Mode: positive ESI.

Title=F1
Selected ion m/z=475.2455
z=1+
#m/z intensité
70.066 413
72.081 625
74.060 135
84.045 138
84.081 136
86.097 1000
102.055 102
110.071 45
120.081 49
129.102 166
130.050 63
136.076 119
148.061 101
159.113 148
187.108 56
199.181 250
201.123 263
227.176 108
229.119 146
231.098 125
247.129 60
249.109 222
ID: Fragments with one fitting formula: 159.113 C7H15N2O2+, 136.076 C8H10NO+, 130.050 C5H8NO3+, 102.055 C4H8NO2+, 86.097 C5H12N+, 84.081 C5H10N+, 84.045 C4H6NO+, 74.060 C3H8NO+, 72.081 C4H10N+, 70.066 C4H8N+. Often a marker: 86.097 (leucine or isoleucine immonium), 70.066 (proline immonium); isomers are possible. Ranked ion formulas (unconfirmed): C25H35N2O7+ (score 0.09, explains 100%). RT 110 s.

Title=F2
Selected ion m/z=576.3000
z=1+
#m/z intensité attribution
56.050 81 C3H6N+
70.066 976 C4H8N+
72.081 425 C4H10N+
74.060 70 C3H8NO+
84.045 211 C4H6NO+
84.081 229 C5H10N+
86.097 1000 C5H12N+
87.100 58
101.071 64 C4H9N2O+
102.055 110 C4H8NO2+
104.053 99
110.071 185 C5H8N3+
116.071 68 C5H10NO2+
120.081 240 C8H10N+
129.102 298
136.077 109 C8H10NO+
157.134 69 C8H17N2O+
159.092 62 C10H11N2+
169.134 72 C9H17N2O+
197.129 60 C10H17N2O2+
201.123 100 C9H17N2O3+
215.140 160 C10H19N2O3+
ID: Ion formula probably C23H42N7O10+. The call may need more than this one scan. RT 189 s.

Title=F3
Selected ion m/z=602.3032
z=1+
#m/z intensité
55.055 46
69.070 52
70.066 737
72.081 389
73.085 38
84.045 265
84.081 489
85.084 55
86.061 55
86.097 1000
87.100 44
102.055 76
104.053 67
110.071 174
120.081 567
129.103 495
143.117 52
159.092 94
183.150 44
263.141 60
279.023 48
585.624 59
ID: Fragments with one fitting formula: 159.092 C10H11N2+, 120.081 C8H10N+, 110.071 C5H8N3+, 102.055 C4H8NO2+, 86.097 C5H12N+, 86.061 C4H8NO+, 84.081 C5H10N+, 84.045 C4H6NO+, 72.081 C4H10N+, 70.066 C4H8N+, 69.070 C5H9+. Often a marker: 120.081 (phenylalanine immonium), 110.071 (histidine immonium), 86.097 (leucine or isoleucine immonium); isomers are possible. RT 239 s.

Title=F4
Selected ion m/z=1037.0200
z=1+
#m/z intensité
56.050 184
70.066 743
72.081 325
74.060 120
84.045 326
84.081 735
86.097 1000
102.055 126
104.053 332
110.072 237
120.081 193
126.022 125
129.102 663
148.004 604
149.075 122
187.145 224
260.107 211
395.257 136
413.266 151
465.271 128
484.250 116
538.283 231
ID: Fragments with one fitting formula: 120.081 C8H10N+, 110.072 C5H8N3+, 102.055 C4H8NO2+, 86.097 C5H12N+, 84.081 C5H10N+, 84.045 C4H6NO+, 74.060 C3H8NO+, 72.081 C4H10N+, 70.066 C4H8N+, 56.050 C3H6N+. Often a marker: 120.081 (phenylalanine immonium), 110.072 (histidine immonium), 86.097 (leucine or isoleucine immonium); isomers are possible. RT 245 s.

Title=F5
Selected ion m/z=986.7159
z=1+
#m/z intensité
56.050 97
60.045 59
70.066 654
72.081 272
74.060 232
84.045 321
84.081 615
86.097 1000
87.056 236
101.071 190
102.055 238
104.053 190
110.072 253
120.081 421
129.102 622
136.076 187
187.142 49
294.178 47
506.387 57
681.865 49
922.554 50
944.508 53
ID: Fragments with one fitting formula: 136.076 C8H10NO+, 120.081 C8H10N+, 110.072 C5H8N3+, 102.055 C4H8NO2+, 101.071 C4H9N2O+, 87.056 C3H7N2O+, 86.097 C5H12N+, 84.081 C5H10N+, 84.045 C4H6NO+, 74.060 C3H8NO+, 72.081 C4H10N+, 70.066 C4H8N+, 60.045 C2H6NO+, 56.050 C3H6N+. Often a marker: 136.076 (tyrosine immonium), 120.081 (phenylalanine immonium), 110.072 (histidine immonium); isomers are possible. RT 258 s.

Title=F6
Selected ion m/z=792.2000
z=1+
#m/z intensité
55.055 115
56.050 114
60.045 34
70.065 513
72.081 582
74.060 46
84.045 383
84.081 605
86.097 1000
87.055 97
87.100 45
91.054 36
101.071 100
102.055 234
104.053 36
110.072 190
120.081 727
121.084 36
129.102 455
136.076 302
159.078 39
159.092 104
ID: Fragments with one fitting formula: 159.092 C10H11N2+, 136.076 C8H10NO+, 120.081 C8H10N+, 102.055 C4H8NO2+, 101.071 C4H9N2O+, 87.055 C3H7N2O+, 86.097 C5H12N+, 84.081 C5H10N+, 84.045 C4H6NO+, 72.081 C4H10N+, 70.065 C4H8N+, 56.050 C3H6N+, 55.055 C4H7+. Often a marker: 136.076 (tyrosine immonium), 120.081 (phenylalanine immonium), 86.097 (leucine or isoleucine immonium); isomers are possible. RT 269 s.

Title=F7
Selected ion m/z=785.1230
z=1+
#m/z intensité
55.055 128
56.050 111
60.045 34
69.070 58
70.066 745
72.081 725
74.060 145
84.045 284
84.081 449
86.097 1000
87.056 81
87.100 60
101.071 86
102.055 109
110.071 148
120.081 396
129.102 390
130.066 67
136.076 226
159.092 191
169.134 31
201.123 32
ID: Fragments with one fitting formula: 159.092 C10H11N2+, 136.076 C8H10NO+, 130.066 C9H8N+, 120.081 C8H10N+, 110.071 C5H8N3+, 102.055 C4H8NO2+, 101.071 C4H9N2O+, 87.056 C3H7N2O+, 86.097 C5H12N+, 84.081 C5H10N+, 84.045 C4H6NO+, 74.060 C3H8NO+, 72.081 C4H10N+, 70.066 C4H8N+, 69.070 C5H9+, 56.050 C3H6N+, 55.055 C4H7+. Often a marker: 159.092 (tryptophan immonium), 136.076 (tyrosine immonium), 120.081 (phenylalanine immonium); isomers are possible. RT 300 s.

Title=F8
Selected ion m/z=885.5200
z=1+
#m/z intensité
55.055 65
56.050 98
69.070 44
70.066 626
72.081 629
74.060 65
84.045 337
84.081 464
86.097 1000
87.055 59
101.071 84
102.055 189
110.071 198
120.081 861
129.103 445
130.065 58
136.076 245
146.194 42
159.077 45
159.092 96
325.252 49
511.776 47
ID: Fragments with one fitting formula: 159.092 C10H11N2+, 136.076 C8H10NO+, 130.065 C9H8N+, 120.081 C8H10N+, 110.071 C5H8N3+, 102.055 C4H8NO2+, 101.071 C4H9N2O+, 87.055 C3H7N2O+, 86.097 C5H12N+, 84.081 C5H10N+, 84.045 C4H6NO+, 74.060 C3H8NO+, 72.081 C4H10N+, 70.066 C4H8N+, 56.050 C3H6N+, 55.055 C4H7+. Often a marker: 136.076 (tyrosine immonium), 120.081 (phenylalanine immonium), 110.071 (histidine immonium); isomers are possible. RT 333 s.

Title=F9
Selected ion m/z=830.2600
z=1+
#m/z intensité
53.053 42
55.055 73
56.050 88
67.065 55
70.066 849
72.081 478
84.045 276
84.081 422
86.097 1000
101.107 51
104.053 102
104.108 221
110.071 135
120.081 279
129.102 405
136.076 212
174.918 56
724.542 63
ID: Fragments with one fitting formula: 136.076 C8H10NO+, 120.081 C8H10N+, 110.071 C5H8N3+, 104.108 C5H14NO+, 101.107 C5H13N2+, 86.097 C5H12N+, 84.081 C5H10N+, 84.045 C4H6NO+, 72.081 C4H10N+, 70.066 C4H8N+, 56.050 C3H6N+, 55.055 C4H7+. Often a marker: 136.076 (tyrosine immonium), 120.081 (phenylalanine immonium), 104.108 (choline); isomers are possible. RT 362 s.

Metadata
Source: Mus musculus
Instrument: Q Exactive
Preparation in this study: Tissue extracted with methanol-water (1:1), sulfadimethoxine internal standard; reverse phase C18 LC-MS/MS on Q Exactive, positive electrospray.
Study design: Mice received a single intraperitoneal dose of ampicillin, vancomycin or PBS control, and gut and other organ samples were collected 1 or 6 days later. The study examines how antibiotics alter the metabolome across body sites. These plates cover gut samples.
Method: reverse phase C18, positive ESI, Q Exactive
Extract: methanol-water (1:1)
Material: jejunum
Title: ABX 3D Mouse Plates 1-16
